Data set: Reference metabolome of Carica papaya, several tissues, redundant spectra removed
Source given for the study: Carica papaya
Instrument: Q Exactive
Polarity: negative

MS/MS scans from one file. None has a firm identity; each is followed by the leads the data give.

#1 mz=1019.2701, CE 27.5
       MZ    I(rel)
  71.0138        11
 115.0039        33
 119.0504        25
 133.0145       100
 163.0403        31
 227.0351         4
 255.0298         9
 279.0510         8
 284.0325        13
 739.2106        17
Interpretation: Fragments with one fitting formula: 115.0039 C4H3O4-, 71.0138 C3H3O2-.

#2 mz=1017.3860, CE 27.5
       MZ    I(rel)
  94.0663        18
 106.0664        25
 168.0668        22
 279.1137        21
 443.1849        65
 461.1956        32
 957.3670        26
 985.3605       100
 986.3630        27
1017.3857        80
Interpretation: Mass differences fit CH4O to 985.3605, C2H4O2 to 957.3670. Fragments with one fitting formula: 106.0664 C7H8N-, 94.0663 C6H8N-.

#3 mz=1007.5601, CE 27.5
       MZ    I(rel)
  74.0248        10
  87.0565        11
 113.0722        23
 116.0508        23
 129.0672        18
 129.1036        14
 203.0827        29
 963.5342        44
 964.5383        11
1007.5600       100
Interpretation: Fragments with one fitting formula: 129.1036 C6H13N2O-, 129.0672 C5H9N2O2-, 116.0508 C8H6N-, 113.0722 C5H9N2O-, 87.0565 C3H7N2O-, 74.0248 C2H4NO2-.

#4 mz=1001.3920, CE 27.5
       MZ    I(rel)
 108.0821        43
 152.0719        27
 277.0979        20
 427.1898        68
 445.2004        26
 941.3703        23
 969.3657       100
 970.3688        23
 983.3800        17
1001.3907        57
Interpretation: Mass differences fit CH4O to 969.3657, C2H4O2 to 941.3703. Fragments with one fitting formula: 152.0719 C8H10NO2-, 108.0821 C7H10N-.
